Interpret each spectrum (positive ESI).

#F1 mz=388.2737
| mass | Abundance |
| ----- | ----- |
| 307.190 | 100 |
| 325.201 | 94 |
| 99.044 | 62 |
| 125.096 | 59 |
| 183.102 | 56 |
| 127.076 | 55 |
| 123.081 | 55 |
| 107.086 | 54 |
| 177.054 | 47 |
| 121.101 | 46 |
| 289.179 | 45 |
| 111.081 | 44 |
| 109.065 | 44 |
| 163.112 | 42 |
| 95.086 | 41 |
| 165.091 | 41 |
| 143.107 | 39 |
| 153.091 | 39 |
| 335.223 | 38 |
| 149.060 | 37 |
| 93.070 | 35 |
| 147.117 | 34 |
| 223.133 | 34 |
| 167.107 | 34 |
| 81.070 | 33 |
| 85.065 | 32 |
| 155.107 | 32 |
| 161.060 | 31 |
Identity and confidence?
Low-mass fragments fit 163.112 C11H15O+, 147.117 C11H15+, 107.086 C8H11+, 95.086 C7H11+, 93.070 C7H9+, 81.070 C6H9+. It comes off at 184 s.

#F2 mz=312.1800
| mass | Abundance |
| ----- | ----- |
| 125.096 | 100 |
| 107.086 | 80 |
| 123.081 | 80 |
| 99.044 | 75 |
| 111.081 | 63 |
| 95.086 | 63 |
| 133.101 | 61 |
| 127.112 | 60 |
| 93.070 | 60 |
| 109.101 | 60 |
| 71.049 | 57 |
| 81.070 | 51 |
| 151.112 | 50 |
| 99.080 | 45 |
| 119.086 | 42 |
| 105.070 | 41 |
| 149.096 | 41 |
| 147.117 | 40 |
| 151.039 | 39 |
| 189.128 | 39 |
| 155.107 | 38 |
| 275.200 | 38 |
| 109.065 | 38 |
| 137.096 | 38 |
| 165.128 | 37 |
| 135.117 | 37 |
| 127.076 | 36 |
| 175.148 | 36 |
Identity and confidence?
Tentative composition C16H26NO5+. This scan alone may not settle the call. It comes off at 186 s.
Annotated peaks: 189.128 C13H17O+ | 175.148 C13H19+ | 165.128 C11H17O+ | 155.107 C9H15O2+ | 151.112 C10H15O+ | 151.039 C8H7O3+ | 149.096 C10H13O+ | 147.117 C11H15+ | 137.096 C9H13O+ | 135.117 C10H15+ | 127.112 C8H15O+ | 127.076 C7H11O2+ | 119.086 C9H11+ | 111.081 C7H11O+ | 109.101 C8H13+ | 109.065 C7H9O+ | 107.086 C8H11+ | 105.070 C8H9+ | 99.080 C6H11O+ | 99.044 C5H7O2+ | 95.086 C7H11+ | 93.070 C7H9+ | 81.070 C6H9+ | 71.049 C4H7O+

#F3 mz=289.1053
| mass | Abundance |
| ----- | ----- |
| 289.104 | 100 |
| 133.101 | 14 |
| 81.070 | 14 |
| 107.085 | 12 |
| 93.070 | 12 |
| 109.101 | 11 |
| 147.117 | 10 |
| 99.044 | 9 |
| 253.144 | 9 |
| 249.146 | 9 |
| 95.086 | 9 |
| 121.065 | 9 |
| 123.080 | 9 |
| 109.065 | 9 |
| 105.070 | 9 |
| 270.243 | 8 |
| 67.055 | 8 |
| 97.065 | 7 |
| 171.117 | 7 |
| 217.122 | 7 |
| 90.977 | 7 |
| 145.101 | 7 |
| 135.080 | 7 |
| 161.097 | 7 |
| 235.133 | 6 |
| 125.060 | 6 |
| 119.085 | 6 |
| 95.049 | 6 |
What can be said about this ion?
C14H18NaO5+; most likely C14H18O5 as [M+Na]+. No structure assigned. It comes off at 187 s.
Annotated peaks: 289.104 C14H18NaO5+ (precursor) | 171.117 C13H15+ | 161.097 C11H13O+ | 147.117 C11H15+ | 145.101 C11H13+ | 135.080 C9H11O+ | 125.060 C7H9O2+ | 121.065 C8H9O+ | 119.085 C9H11+ | 109.101 C8H13+ | 109.065 C7H9O+ | 107.085 C8H11+ | 105.070 C8H9+ | 99.044 C5H7O2+ | 97.065 C6H9O+ | 95.086 C7H11+ | 95.049 C6H7O+ | 93.070 C7H9+ | 81.070 C6H9+ | 67.055 C5H7+

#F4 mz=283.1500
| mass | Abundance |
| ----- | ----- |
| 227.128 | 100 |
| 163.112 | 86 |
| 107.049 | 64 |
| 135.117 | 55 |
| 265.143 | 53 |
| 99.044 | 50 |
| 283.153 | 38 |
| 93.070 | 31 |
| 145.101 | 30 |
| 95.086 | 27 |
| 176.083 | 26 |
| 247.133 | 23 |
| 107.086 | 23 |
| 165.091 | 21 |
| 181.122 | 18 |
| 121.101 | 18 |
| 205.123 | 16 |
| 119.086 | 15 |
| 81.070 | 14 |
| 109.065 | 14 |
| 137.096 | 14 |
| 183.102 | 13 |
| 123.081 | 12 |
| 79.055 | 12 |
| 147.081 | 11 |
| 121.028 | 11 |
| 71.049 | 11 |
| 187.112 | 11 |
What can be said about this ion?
Low-mass fragments fit 145.101 C11H13+, 119.086 C9H11+, 107.086 C8H11+, 95.086 C7H11+, 93.070 C7H9+, 81.070 C6H9+, 79.055 C6H7+, 71.049 C4H7O+. Tentative formulas, best first: C13H24NaO5+, score 0.11. It comes off at 188 s.

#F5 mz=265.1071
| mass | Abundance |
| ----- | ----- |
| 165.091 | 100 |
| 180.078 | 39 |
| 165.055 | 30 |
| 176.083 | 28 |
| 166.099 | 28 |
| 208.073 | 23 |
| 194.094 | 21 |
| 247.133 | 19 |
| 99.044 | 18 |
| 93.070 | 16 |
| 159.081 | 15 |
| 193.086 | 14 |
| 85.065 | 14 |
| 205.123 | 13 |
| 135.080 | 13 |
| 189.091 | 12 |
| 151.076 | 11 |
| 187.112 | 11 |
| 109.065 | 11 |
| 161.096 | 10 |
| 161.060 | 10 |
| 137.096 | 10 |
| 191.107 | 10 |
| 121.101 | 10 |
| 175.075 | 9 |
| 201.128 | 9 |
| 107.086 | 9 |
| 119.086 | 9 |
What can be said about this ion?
C14H17O5+; most likely C14H16O5 as [M+H]+. No structure assigned. It comes off at 189 s.
Annotated peaks: 208.073 C11H12O4+• | 194.094 C11H14O3+• | 193.086 C11H13O3+ (loss of C3H4O2) | 191.107 C12H15O2+ (loss of C2H2O3) | 189.091 C12H13O2+ (loss of C2H4O3) | 187.112 C13H15O+ (loss of CH2O4) | 180.078 C10H12O3+• | 176.083 C11H12O2+• | 175.075 C11H11O2+ (loss of C3H6O3) | 166.099 C10H14O2+• | 165.091 C10H13O2+ | 165.055 C9H9O3+ | 161.096 C11H13O+ | 161.060 C10H9O2+ | 159.081 C11H11O+ | 151.076 C9H11O2+ | 137.096 C9H13O+ | 135.080 C9H11O+ | 119.086 C9H11+ | 109.065 C7H9O+ | 107.086 C8H11+ | 99.044 C5H7O2+ | 93.070 C7H9+ | 85.065 C5H9O+

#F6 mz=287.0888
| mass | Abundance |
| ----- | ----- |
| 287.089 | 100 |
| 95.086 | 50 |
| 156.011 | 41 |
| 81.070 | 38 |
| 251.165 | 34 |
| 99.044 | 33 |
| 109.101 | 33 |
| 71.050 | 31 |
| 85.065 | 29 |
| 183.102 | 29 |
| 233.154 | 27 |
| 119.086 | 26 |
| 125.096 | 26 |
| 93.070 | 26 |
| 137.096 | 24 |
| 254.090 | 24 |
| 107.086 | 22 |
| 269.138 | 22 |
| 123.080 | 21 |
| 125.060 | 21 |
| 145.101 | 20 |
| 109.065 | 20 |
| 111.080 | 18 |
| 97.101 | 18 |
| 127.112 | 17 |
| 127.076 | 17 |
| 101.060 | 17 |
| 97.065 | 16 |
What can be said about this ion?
Tentative composition C14H16NaO5+. It comes off at 189 s.
Annotated peaks: 287.089 C14H16NaO5+ (precursor) | 183.102 C10H15O3+ | 145.101 C11H13+ | 137.096 C9H13O+ | 127.076 C7H11O2+ | 125.060 C7H9O2+ | 119.086 C9H11+ | 111.080 C7H11O+ | 109.101 C8H13+ | 109.065 C7H9O+ | 107.086 C8H11+ | 101.060 C5H9O2+ | 99.044 C5H7O2+ | 97.101 C7H13+ | 97.065 C6H9O+ | 95.086 C7H11+ | 93.070 C7H9+ | 85.065 C5H9O+ | 81.070 C6H9+ | 71.050 C4H7O+

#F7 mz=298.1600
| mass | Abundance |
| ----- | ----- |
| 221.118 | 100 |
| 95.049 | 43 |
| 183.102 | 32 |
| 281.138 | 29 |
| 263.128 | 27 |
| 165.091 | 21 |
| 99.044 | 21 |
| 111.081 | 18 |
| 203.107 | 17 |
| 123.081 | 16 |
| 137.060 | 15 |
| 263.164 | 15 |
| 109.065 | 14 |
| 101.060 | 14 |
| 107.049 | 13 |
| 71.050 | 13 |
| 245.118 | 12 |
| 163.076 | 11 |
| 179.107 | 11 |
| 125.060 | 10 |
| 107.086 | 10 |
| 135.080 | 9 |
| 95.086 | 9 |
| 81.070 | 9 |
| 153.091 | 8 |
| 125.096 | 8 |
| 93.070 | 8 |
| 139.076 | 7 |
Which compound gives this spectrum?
Low-mass fragments fit 107.086 C8H11+, 95.086 C7H11+, 93.070 C7H9+, 81.070 C6H9+, 71.050 C4H7O+. It comes off at 199 s.

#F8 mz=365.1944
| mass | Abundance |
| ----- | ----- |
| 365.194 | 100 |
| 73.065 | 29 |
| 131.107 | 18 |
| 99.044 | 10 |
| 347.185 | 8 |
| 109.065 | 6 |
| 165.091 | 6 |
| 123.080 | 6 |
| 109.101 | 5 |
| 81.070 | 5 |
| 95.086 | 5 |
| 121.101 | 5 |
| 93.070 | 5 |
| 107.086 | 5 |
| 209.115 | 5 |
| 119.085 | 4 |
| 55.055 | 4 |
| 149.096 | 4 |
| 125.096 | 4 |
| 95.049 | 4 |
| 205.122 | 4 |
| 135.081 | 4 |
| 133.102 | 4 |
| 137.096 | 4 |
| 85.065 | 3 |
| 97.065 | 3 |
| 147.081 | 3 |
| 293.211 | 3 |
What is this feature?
Tentative composition C20H29O6+. This scan alone may not settle the call. It comes off at 204 s.
Annotated peaks: 365.194 C20H29O6+ (precursor) | 347.185 C20H27O5+ (loss of H2O) | 293.211 C18H29O3+ (loss of C2O3) | 205.122 C13H17O2+ | 165.091 C10H13O2+ | 149.096 C10H13O+ | 147.081 C10H11O+ | 137.096 C9H13O+ | 135.081 C9H11O+ | 131.107 C7H15O2+ | 119.085 C9H11+ | 109.101 C8H13+ | 109.065 C7H9O+ | 107.086 C8H11+ | 99.044 C5H7O2+ | 97.065 C6H9O+ | 95.086 C7H11+ | 95.049 C6H7O+ | 93.070 C7H9+ | 85.065 C5H9O+ | 81.070 C6H9+ | 73.065 C4H9O+ | 55.055 C4H7+

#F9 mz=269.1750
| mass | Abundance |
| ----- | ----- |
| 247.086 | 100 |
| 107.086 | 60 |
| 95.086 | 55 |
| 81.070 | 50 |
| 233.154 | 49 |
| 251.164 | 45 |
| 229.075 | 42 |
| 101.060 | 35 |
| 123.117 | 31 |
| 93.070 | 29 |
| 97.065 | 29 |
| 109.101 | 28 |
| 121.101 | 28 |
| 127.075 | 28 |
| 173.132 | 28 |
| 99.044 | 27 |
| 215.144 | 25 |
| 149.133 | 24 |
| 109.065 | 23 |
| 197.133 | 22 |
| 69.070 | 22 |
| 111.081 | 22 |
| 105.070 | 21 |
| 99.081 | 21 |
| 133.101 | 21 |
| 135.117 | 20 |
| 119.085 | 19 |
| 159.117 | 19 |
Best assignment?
The ion is C15H25O4+. It comes off at 205 s.
Annotated peaks: 251.164 C15H23O3+ (loss of H2O) | 233.154 C15H21O2+ (loss of 2 H2O) | 215.144 C15H19O+ (loss of 3 H2O) | 197.133 C15H17+ (loss of H8O4) | 173.132 C13H17+ (loss of C2H8O4) | 159.117 C12H15+ | 149.133 C11H17+ | 135.117 C10H15+ | 127.075 C7H11O2+ | 123.117 C9H15+ | 119.085 C9H11+ | 111.081 C7H11O+ | 109.101 C8H13+ | 109.065 C7H9O+ | 107.086 C8H11+ | 105.070 C8H9+ | 101.060 C5H9O2+ | 99.081 C6H11O+ | 99.044 C5H7O2+ | 97.065 C6H9O+ | 95.086 C7H11+ | 93.070 C7H9+ | 81.070 C6H9+ | 69.070 C5H9+

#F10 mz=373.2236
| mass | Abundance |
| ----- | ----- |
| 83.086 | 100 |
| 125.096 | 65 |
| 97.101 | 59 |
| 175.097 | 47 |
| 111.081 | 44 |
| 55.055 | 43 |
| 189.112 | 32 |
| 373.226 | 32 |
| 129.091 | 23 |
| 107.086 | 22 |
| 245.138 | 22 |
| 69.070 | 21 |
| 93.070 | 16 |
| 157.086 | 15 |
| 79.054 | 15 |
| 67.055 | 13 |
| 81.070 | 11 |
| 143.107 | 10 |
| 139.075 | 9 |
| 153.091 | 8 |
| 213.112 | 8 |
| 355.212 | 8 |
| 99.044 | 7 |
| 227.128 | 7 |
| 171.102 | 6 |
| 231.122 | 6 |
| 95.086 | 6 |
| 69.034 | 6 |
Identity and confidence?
Tentative composition C19H33O7+. It comes off at 211 s.
Annotated peaks: 373.226 C19H33O7+ (precursor) | 355.212 C19H31O6+ (loss of H2O) | 245.138 C12H21O5+ | 231.122 C11H19O5+ | 227.128 C12H19O4+ | 213.112 C11H17O4+ | 189.112 C9H17O4+ | 175.097 C8H15O4+ | 171.102 C9H15O3+ | 157.086 C8H13O3+ | 153.091 C9H13O2+ | 143.107 C8H15O2+ | 139.075 C8H11O2+ | 129.091 C7H13O2+ | 111.081 C7H11O+ | 107.086 C8H11+ | 99.044 C5H7O2+ | 97.101 C7H13+ | 95.086 C7H11+ | 93.070 C7H9+ | 83.086 C6H11+ | 81.070 C6H9+ | 79.054 C6H7+ | 69.070 C5H9+ | 69.034 C4H5O+ | 67.055 C5H7+ | 55.055 C4H7+

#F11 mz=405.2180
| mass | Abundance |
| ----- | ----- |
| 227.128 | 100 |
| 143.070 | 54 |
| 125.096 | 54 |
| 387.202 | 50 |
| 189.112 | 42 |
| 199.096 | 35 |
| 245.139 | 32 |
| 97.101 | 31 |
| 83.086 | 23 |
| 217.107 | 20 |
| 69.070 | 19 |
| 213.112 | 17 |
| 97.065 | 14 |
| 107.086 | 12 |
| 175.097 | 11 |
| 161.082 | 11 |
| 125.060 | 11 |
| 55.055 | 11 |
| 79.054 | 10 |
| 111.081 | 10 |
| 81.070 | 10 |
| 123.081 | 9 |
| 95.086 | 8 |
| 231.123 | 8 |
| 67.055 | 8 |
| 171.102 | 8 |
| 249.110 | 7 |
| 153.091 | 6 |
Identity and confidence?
Low-mass fragments fit 171.102 C9H15O3+, 107.086 C8H11+, 97.101 C7H13+, 95.086 C7H11+, 83.086 C6H11+, 81.070 C6H9+, 79.054 C6H7+, 69.070 C5H9+, 67.055 C5H7+, 55.055 C4H7+. It comes off at 213 s.

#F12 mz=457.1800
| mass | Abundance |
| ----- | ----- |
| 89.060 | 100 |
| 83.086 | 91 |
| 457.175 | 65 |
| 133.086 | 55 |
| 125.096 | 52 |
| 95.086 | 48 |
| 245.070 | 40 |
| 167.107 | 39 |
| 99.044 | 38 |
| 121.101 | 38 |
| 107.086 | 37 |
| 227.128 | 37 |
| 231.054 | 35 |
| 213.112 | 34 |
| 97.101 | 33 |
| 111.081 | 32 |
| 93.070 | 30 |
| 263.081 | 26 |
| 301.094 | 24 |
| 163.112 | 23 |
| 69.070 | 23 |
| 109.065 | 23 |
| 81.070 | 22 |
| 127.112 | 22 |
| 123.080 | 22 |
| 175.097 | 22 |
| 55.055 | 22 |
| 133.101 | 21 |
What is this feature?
Low-mass fragments fit 107.086 C8H11+, 97.101 C7H13+, 95.086 C7H11+, 93.070 C7H9+, 89.060 C4H9O2+, 83.086 C6H11+, 81.070 C6H9+, 69.070 C5H9+, 55.055 C4H7+. Commonly read as 89.060 (polyethylene glycol unit), though other structures fit. Tentative formulas, best first: C24H29N2O5S+, score 0.09. It comes off at 228 s.

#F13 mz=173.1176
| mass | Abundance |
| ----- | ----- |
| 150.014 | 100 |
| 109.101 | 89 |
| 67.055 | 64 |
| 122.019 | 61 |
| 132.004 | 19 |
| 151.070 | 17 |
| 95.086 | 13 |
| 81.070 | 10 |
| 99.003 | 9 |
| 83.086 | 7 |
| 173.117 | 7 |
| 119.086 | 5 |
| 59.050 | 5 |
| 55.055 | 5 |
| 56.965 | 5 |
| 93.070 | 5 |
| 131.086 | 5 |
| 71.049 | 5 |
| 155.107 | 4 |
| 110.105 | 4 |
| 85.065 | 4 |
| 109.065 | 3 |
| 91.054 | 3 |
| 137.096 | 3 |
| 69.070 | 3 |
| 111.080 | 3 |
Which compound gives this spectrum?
C9H17O3+; most likely C9H16O3 as [M+H]+. No structure assigned. Some main peaks are unassigned, so the spectrum may be mixed. It comes off at 229 s.

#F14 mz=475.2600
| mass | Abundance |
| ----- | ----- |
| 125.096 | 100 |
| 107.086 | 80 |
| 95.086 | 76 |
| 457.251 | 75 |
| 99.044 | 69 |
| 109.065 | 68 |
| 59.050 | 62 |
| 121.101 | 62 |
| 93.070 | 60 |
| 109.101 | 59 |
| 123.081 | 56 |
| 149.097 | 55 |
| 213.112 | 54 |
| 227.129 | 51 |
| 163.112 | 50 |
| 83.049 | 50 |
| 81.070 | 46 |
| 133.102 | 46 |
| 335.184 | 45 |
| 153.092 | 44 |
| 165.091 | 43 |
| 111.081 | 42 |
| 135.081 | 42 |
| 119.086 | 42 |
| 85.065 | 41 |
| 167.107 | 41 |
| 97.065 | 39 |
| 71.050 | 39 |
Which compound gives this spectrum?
Neutral losses: H2O to 457.251. Low-mass fragments fit 163.112 C11H15O+, 153.092 C9H13O2+, 149.097 C10H13O+, 135.081 C9H11O+, 119.086 C9H11+, 111.081 C7H11O+, 109.101 C8H13+, 109.065 C7H9O+, 107.086 C8H11+, 99.044 C5H7O2+, 97.065 C6H9O+, 95.086 C7H11+, 93.070 C7H9+, 85.065 C5H9O+, 83.049 C5H7O+, 81.070 C6H9+, 71.050 C4H7O+, 59.050 C3H7O+. Tentative formulas, best first: C27H40O5P+, score 0.50; C29H35N2O4+, score 0.32. It comes off at 234 s.

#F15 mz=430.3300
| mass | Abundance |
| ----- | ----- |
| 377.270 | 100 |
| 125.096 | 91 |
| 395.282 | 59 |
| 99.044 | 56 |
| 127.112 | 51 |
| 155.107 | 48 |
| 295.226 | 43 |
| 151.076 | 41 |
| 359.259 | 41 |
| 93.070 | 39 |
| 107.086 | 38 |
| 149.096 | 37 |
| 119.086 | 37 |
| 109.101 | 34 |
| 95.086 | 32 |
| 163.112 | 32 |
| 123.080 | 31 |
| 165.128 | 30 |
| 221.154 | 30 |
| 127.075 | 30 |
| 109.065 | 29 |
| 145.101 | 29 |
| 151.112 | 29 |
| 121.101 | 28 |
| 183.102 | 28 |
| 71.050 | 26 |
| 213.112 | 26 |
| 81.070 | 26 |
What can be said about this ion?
Tentative formulas, best first: C27H44NO3+, score 0.58. The first would be C27H43NO3 as [M+H]+. Under C27H44NO3+: assigned ions: 359.259 C23H35O3+, 295.226 C18H31O3+, 221.154 C14H21O2+, 183.102 C10H15O3+, 165.128 C11H17O+, 163.112 C11H15O+, 155.107 C9H15O2+, 151.112 C10H15O+, 151.076 C9H11O2+, 149.096 C10H13O+, 145.101 C11H13+, 127.112 C8H15O+, 127.075 C7H11O2+, 119.086 C9H11+, 109.101 C8H13+, 109.065 C7H9O+, 107.086 C8H11+, 99.044 C5H7O2+, 95.086 C7H11+, 93.070 C7H9+, 81.070 C6H9+, 71.050 C4H7O+. It comes off at 239 s.

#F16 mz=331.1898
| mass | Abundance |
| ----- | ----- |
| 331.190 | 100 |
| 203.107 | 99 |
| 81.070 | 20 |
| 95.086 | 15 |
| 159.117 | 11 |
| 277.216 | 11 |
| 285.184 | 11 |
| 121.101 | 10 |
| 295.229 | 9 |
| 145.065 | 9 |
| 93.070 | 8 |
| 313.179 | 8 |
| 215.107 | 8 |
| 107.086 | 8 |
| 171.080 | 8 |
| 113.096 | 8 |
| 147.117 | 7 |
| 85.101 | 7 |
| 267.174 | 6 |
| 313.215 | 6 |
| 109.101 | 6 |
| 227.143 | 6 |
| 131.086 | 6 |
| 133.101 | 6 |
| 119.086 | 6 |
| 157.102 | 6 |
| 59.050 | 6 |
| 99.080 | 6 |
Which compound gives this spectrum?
[M+H]+ of C20H26O4; best candidate, uncertain: 15-Hydroxy-7-oxodehydroabietic acid, CC(C)(O)c1ccc2c(c1)C(=O)CC1C(C)(C(=O)O)CCCC21C. It comes off at 240 s.
Annotated peaks: 331.190 C20H27O4+ (precursor) | 313.179 C20H25O3+ (loss of H2O) | 285.184 C19H25O2+ (loss of CH2O2) | 267.174 C19H23O+ (loss of CH2O2 + H2O) | 227.143 C16H19O+ | 215.107 C14H15O2+ | 203.107 C13H15O2+ | 171.080 C12H11O+ | 159.117 C12H15+ | 157.102 C12H13+ | 147.117 C11H15+ | 145.065 C10H9O+ | 131.086 C10H11+ | 119.086 C9H11+ | 113.096 C7H13O+ | 109.101 C8H13+ | 107.086 C8H11+ | 99.080 C6H11O+ | 95.086 C7H11+ | 93.070 C7H9+ | 85.101 C6H13+ | 81.070 C6H9+ | 59.050 C3H7O+
Structure candidates for C20H26O4 [M+H]+, most likely first: 15-Hydroxy-7-oxodehydroabietic acid, CC(C)(O)c1ccc2c(c1)C(=O)CC1C(C)(C(=O)O)CCCC21C, p=0.57 | not listed, p=0.43

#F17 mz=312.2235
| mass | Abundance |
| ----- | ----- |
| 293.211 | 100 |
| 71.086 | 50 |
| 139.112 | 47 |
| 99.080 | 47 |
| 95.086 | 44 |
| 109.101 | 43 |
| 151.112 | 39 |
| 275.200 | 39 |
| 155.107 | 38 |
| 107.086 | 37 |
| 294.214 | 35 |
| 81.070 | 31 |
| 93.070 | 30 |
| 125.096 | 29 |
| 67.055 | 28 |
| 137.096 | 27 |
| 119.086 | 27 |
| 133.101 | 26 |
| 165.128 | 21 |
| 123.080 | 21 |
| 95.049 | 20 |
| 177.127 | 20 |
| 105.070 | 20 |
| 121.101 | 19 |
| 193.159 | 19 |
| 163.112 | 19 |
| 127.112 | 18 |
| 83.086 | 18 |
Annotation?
Tentative composition C18H31O4+. What was isolated is the M+1 isotope of that ion. It comes off at 244 s.

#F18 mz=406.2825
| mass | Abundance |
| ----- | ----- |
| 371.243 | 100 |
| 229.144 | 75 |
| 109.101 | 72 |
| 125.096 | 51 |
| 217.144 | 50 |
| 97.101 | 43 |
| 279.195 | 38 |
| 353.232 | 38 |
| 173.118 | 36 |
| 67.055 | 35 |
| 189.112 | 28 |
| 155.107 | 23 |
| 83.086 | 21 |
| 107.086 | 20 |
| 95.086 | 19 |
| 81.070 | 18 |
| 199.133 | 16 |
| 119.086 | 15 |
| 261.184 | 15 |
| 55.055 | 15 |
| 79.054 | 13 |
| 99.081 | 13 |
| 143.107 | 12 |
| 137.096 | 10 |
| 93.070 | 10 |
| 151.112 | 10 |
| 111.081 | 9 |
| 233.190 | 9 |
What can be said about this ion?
Low-mass fragments fit 119.086 C9H11+, 109.101 C8H13+, 107.086 C8H11+, 97.101 C7H13+, 95.086 C7H11+, 93.070 C7H9+, 83.086 C6H11+, 81.070 C6H9+, 79.054 C6H7+, 67.055 C5H7+, 55.055 C4H7+. It comes off at 245 s.

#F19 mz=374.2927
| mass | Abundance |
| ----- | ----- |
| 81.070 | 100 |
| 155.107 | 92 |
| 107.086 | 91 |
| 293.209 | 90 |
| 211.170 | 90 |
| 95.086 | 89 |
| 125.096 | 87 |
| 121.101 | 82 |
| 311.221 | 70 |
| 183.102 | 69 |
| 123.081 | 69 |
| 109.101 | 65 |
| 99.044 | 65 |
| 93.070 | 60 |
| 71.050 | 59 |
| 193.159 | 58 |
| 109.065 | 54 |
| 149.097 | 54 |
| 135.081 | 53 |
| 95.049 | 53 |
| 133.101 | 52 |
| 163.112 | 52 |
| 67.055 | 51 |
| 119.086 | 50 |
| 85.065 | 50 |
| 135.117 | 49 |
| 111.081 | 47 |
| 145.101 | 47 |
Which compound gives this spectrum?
Tentative composition C20H40NO5+. This scan alone may not settle the call. It comes off at 246 s.
Annotated peaks: 311.221 C18H31O4+ (loss of C2H9NO) | 211.170 C13H23O2+ | 193.159 C13H21O+ | 183.102 C10H15O3+ | 163.112 C11H15O+ | 155.107 C9H15O2+ | 149.097 C10H13O+ | 145.101 C11H13+ | 135.117 C10H15+ | 135.081 C9H11O+ | 119.086 C9H11+ | 111.081 C7H11O+ | 109.101 C8H13+ | 109.065 C7H9O+ | 107.086 C8H11+ | 99.044 C5H7O2+ | 95.086 C7H11+ | 95.049 C6H7O+ | 93.070 C7H9+ | 85.065 C5H9O+ | 81.070 C6H9+ | 71.050 C4H7O+ | 67.055 C5H7+

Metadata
Sample origin: Homo sapiens
Mass spectrometer: Q Exactive
Preparation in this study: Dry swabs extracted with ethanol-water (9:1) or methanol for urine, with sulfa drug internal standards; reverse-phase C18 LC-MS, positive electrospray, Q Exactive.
Clinical group: healthy
Method: C18 positive ESI, Q Exactive
Extract: ethanol-water (9:1)
Material: nasal cavity
Study: Amerindians UrbanizationGradient
Accession: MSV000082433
